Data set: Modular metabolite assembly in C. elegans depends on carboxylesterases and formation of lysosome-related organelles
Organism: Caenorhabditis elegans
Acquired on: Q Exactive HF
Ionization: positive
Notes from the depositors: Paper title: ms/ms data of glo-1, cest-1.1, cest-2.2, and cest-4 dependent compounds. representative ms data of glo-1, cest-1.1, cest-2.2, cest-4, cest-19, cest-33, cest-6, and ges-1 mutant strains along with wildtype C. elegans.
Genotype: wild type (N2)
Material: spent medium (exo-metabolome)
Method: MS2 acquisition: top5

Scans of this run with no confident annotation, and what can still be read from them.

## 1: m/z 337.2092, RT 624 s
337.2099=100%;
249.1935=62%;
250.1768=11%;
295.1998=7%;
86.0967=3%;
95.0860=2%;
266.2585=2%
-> Ion formula probably C16H30N2NaO4+. Estimated probability 0.87.
Peaks: 337.2099 precursor | 295.1998 C14H28N2NaO3+ loss of C2H2O | 249.1935 C13H26N2NaO+ loss of C3H4O3 | 86.0967 C5H12N+

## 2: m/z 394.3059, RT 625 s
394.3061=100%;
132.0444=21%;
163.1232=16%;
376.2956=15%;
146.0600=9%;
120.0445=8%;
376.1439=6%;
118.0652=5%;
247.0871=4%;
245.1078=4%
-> Ion formula probably C22H40N3O3+. Estimated probability 0.78.
Peaks: 394.3061 precursor | 163.1232 C10H15N2+ | 146.0600 C9H8NO+ | 132.0444 C8H6NO+ | 120.0445 C7H6NO+ | 118.0652 C8H8N+

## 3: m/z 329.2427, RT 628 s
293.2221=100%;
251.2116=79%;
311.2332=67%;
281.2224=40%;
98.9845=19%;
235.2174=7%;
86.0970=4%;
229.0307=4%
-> Precursor loses H2O to 311.2332, 2 H2O to 293.2221. No formula scored well. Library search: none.

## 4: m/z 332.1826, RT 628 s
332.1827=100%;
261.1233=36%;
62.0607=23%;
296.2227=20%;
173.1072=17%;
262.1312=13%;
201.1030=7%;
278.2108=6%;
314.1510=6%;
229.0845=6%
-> The ion is C17H27NNaO4+. This ion alone may not settle the call.

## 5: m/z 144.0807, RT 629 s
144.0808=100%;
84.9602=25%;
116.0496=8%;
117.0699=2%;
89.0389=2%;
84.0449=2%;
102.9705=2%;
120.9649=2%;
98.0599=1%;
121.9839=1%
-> Ion formula probably C10H10N+.

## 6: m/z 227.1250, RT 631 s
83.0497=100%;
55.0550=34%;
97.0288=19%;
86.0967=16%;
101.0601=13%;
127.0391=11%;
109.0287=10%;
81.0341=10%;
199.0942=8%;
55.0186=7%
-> Fragments with one fitting formula: 101.0601 C5H9O2+. No formula scored well. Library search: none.

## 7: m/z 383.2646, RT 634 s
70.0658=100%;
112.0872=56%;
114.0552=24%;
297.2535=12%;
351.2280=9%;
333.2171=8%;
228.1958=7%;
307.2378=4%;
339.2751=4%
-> Fragments with one fitting formula: 114.0552 C5H8NO2+, 112.0872 C5H10N3+, 70.0658 C4H8N+. Often a marker: 70.0658 (proline immonium); isomers are possible. Tentative formulas, best first: C19H35N4O4+, score 0.45. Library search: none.

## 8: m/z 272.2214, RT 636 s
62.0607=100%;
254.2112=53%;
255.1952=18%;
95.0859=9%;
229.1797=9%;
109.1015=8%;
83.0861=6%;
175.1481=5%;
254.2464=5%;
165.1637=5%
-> C15H30NO3+; most likely C15H29NO3 as [M+H]+. No structure assigned. Estimated probability 0.85.
Peaks: 229.1797 C13H25O3+ loss of C2H5N | 175.1481 C13H19+ loss of C2H11NO3 | 165.1637 C12H21+ | 109.1015 C8H13+ | 95.0859 C7H11+ | 83.0861 C6H11+ | 62.0607 C2H8NO+
Possible structures for C15H29NO3 [M+H]+ (probability): CC(=O)CCCCCCCCCCC(=O)NCCO (in silico): 0.14 | other: 0.86
